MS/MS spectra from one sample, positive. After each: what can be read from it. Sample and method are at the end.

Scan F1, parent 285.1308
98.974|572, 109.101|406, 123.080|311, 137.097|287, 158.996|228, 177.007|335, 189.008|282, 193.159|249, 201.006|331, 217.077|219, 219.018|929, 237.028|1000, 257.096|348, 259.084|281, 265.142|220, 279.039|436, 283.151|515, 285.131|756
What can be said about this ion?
Neutral losses: C6H10O5 to 123.080, C6H8O6 to 109.101. No confident formula. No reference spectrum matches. Observed at 3.3 min.

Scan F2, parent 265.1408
97.064|72 = C6H9O+, 117.070|60 = C9H9+, 119.086|56 = C9H11+, 123.080|57 = C8H11O+, 125.059|115 = C7H9O2+, 145.064|105 = C10H9O+, 145.100|68 = C11H13+, 149.095|121 = C10H13O+, 173.059|81, 189.043|92, 190.061|109, 191.106|91 = C12H15O2+ loss of C3H6O2, 209.118|211 = C12H17O3+ loss of C3H4O, 227.059|180, 245.071|321, 249.146|120, 263.081|119, 265.141|1000 = C15H21O4+ (precursor)
Best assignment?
Tentative composition C15H21O4+. Observed at 3.5 min.

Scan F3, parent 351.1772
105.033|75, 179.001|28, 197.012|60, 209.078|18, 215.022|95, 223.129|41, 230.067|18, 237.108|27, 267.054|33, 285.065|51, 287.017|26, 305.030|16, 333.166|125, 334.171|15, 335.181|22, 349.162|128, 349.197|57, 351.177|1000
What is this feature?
Neutral losses: H2O to 333.166. No confident formula. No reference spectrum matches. Observed at 3.7 min.

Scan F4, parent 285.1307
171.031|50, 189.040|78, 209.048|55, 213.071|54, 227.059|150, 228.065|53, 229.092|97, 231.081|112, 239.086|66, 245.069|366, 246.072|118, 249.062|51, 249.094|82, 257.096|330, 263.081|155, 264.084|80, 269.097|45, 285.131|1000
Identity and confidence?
Composition C12H22NaO6+; not identified further. This ion alone may not settle the call. Some main peaks are unassigned, so the spectrum may be mixed. Observed at 3.4 min.

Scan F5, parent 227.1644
81.071|230 = C6H9+, 91.055|231 = C7H7+, 93.068|233, 95.086|437 = C7H11+, 97.065|408 = C6H9O+, 105.069|324 = C8H9+, 107.085|344 = C8H11+, 109.064|346 = C7H9O+, 109.101|938 = C8H13+, 111.081|211 = C7H11O+, 119.085|282 = C9H11+, 121.100|270 = C9H13+, 123.080|682 = C8H11O+, 133.101|407 = C10H13+ loss of C3H10O3, 149.134|218 = C11H17+ loss of C2H6O3, 151.111|1000 = C10H15O+ loss of C3H8O2, 174.985|397, 184.970|325
What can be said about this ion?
Ion C13H23O3+, likely [M+H]+ of C13H22O3; structure open. Observed at 3.3 min.

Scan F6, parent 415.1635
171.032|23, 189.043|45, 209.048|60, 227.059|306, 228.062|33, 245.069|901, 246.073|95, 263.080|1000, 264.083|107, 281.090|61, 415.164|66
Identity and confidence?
Tentative formulas, best first: C20H23N4O6+ (score 0.09, explains 100%); C23H22F3N2O2+ (score 0.09, explains 100%). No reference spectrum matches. Observed at 3.5 min.

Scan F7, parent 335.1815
107.085|12, 121.099|22, 139.110|20, 151.073|12 = C7H12NaO2+, 221.079|102 = C10H14NaO4+, 235.093|53 = C11H16NaO4+, 247.087|12, 251.124|56 = C12H20NaO4+ loss of C5H8O, 258.961|30, 261.103|17, 263.088|23 = C12H16NaO5+ loss of C5H12, 277.098|20, 317.173|31 = C17H26NaO4+ loss of H2O, 319.190|22, 333.063|58, 333.131|31, 333.167|70, 335.182|1000 = C17H28NaO5+ (precursor)
Best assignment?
Tentative composition C17H28NaO5+. This ion alone may not settle the call. Observed at 3.8 min.

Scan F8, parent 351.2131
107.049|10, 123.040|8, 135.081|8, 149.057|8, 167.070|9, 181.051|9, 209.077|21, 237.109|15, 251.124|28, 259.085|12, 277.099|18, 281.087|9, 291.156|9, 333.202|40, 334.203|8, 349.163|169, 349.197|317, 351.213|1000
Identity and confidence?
Ion C18H32NaO5+, likely [M+Na]+ of C18H32O5; structure open. Observed at 4.0 min.

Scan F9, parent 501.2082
107.049|240, 108.052|23, 133.065|23 = C9H9O+, 158.996|59, 177.007|68, 185.046|76 = C8H9O5+, 207.033|19, 225.043|32, 259.091|37, 267.053|16 = C12H11O7+, 268.096|223, 269.099|25, 291.090|60 = C15H15O6+, 309.100|40 = C15H17O7+, 355.120|58, 498.198|22, 498.700|21, 501.208|1000
What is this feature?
[M+Na]+ of C25H34O9; a weak lead is OCC1OC(OC(CCc2ccc(O)cc2)CC(O)CCc2ccc(O)cc2)C(O)C(O)C1O or something close to it. Observed at 3.6 min.
Ranked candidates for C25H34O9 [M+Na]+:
- OCC1OC(OC(CCc2ccc(O)cc2)CC(O)CCc2ccc(O)cc2)C(O)C(O)C1O, p=51%
- something else, p=49%

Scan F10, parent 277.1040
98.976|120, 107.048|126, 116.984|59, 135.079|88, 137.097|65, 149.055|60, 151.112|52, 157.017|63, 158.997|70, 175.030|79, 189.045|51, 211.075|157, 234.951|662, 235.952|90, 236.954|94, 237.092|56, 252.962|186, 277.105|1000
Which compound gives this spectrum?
Likely inorganic or metal-containing ion. A better scan would help confirm this. Observed at 3.9 min.

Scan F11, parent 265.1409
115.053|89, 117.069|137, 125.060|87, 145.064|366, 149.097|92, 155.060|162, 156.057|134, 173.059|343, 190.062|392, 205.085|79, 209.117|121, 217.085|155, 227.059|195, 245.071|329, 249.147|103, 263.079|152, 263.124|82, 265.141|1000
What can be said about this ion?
Tentative composition C15H21O4+. A better scan would help confirm this. Observed at 3.5 min.

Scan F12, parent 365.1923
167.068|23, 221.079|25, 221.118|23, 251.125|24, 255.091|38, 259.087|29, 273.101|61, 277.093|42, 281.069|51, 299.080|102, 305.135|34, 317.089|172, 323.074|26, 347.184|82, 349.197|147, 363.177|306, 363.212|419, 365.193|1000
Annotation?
Tentative composition C16H33N2O3S2+. A better scan would help confirm this. Observed at 4.0 min.

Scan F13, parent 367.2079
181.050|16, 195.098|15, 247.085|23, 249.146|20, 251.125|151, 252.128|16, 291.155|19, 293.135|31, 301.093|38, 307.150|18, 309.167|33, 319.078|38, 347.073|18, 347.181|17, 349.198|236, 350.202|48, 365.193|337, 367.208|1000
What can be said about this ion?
Tentative composition C18H32NaO6+. A better scan would help confirm this. Observed at 3.8 min.

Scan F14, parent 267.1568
129.070|8 = C10H9+, 131.085|6, 157.065|5, 159.081|10, 187.074|6, 204.077|6, 249.146|151 = C13H22NaO3+ loss of H2O, 250.150|18, 265.141|57, 267.156|1000 = C13H24NaO4+ (precursor)
What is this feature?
[M+Na]+ of C13H24O4; a weak lead is Brassylic acid, O=C(O)CCCCCCCCCCCC(=O)O or something close to it. Observed at 3.3 min.
Ranked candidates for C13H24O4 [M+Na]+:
- Brassylic acid, O=C(O)CCCCCCCCCCCC(=O)O, p=35%
- 7-Megastigmene-3,5,6,9-tetraol, CC(O)C=CC1(O)C(C)(C)CC(O)CC1(C)O, p=3%
- something else, p=62%

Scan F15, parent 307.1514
98.975|58, 110.976|55, 116.986|33, 121.065|35 = C8H9O+, 129.071|33 = C10H9+, 159.079|40 = C11H11O+, 167.069|126 = C9H11O3+, 181.049|171 = C9H9O4+, 187.076|58 = C12H11O2+, 219.017|34, 229.074|33, 247.092|34, 249.110|78 = C14H17O4+ loss of C3H6O, 289.141|94 = C17H21O4+ loss of H2O, 291.156|37, 305.102|35, 305.135|98, 307.151|1000 = C17H23O5+ (precursor)
Which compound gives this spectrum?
Tentative composition C17H23O5+. A better scan would help confirm this. Observed at 3.2 min.

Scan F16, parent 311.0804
92.049|218 = C6H6N+, 108.044|378 = C6H6NO+, 109.047|24, 110.059|33, 125.058|26, 127.050|34, 141.053|43, 154.060|112 = C6H8N3O2+, 155.068|81, 156.011|409 = C6H6NO2S+, 156.076|1000 = C6H10N3O2+, 157.013|26, 157.079|59, 173.058|84, 218.023|74 = C6H8N3O4S+ loss of C6H7N, 230.079|47, 245.103|122 = C12H13N4O2+ loss of H2O2S, 311.081|178 = C12H15N4O4S+ (precursor)
Annotation?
Likely Sulfadimethoxine, COc1cc(NS(=O)(=O)c2ccc(N)cc2)nc(OC)n1 (C12H14N4O4S, [M+H]+). Likely class: Benzene and substituted derivatives. Observed at 3.9 min.
Ranked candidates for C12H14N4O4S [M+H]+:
- Sulfadimethoxine, COc1cc(NS(=O)(=O)c2ccc(N)cc2)nc(OC)n1, p=79%
- sulphamoprine, COc1cc(OC)nc(NS(=O)(=O)c2ccc(N)cc2)n1, p=9%
- Sulfadoxine, COc1ncnc(NS(=O)(=O)c2ccc(N)cc2)c1OC, p=5%
- something else, p=7%

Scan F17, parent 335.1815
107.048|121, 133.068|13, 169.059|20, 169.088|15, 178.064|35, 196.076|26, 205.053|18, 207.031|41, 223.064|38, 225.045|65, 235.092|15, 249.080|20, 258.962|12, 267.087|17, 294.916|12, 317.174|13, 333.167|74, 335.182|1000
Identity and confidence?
Tentative composition C17H28NaO5+. This ion alone may not settle the call. Observed at 3.9 min.

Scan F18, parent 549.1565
153.055|11, 181.049|89, 182.053|16, 185.081|20, 207.061|15 = C9H12NaO4+, 220.034|29, 233.078|57, 234.080|10, 285.065|13, 337.105|299 = C18H18NaO5+, 337.163|42, 337.198|25, 338.108|49, 339.140|19 = C15H24NaO7+, 339.174|14, 365.084|19, 534.138|13, 549.156|1000 = C24H30NaO13+ (precursor)
What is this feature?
[M+Na]+ of C24H30O13; a weak lead is COc1cc(C(=O)OCC2OC(Oc3cc(OC)c(OC)c(OC)c3)C(O)C(O)C2O)cc(OC)c1O or something close to it. Likely class: Tannins. This ion alone may not settle the call. Observed at 3.7 min.

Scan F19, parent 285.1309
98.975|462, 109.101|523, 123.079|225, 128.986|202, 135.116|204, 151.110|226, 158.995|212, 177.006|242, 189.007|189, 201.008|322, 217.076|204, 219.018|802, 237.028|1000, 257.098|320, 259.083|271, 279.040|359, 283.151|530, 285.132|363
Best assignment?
Neutral losses: C2H4 to 257.098, C6H10O5 to 123.079. No confident formula. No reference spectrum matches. Observed at 3.3 min.

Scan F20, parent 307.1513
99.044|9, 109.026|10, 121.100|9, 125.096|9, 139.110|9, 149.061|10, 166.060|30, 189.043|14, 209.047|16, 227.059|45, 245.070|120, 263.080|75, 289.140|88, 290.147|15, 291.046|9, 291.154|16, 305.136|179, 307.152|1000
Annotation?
Ion C15H24NaO5+, likely [M+Na]+ of C15H24O5; structure open. Observed at 3.5 min.

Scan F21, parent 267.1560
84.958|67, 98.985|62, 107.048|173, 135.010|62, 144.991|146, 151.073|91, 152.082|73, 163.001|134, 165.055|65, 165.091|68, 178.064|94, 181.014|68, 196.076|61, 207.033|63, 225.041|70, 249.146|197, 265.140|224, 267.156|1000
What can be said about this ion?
Tentative composition C13H24NaO4+. A better scan would help confirm this. Observed at 3.9 min.

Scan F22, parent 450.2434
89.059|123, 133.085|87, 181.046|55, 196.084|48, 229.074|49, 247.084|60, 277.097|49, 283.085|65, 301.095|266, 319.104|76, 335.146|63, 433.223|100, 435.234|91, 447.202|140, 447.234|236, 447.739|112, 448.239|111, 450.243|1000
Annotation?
Low-mass fragments fit 89.059 C4H9O2+. Commonly read as 89.059 (polyethylene glycol unit), though other structures fit. No confident formula. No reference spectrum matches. Observed at 3.8 min.

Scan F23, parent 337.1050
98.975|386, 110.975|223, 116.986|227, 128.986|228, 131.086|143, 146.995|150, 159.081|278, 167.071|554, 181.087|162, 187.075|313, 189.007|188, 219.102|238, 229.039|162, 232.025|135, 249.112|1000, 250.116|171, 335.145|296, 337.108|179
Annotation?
Likely calcium adduct ion: CaC11H23NO8+. Observed at 3.2 min.

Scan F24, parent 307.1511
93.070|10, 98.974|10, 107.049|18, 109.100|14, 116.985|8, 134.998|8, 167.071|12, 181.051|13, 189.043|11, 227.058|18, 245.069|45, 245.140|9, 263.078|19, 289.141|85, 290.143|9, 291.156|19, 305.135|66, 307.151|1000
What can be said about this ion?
Tentative composition C15H24NaO5+. Observed at 3.6 min.

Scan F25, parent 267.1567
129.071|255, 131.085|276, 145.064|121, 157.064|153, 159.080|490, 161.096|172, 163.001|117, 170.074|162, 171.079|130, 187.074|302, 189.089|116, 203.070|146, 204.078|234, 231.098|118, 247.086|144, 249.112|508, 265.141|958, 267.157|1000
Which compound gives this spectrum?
Composition C13H24NaO4+; not identified further. A better scan would help confirm this. Observed at 3.2 min.

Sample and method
Source: Homo sapiens
MS platform: impact
Sample: method: C18 RP-UHPLC, positive mode, Bruker Maxis Impact
Study: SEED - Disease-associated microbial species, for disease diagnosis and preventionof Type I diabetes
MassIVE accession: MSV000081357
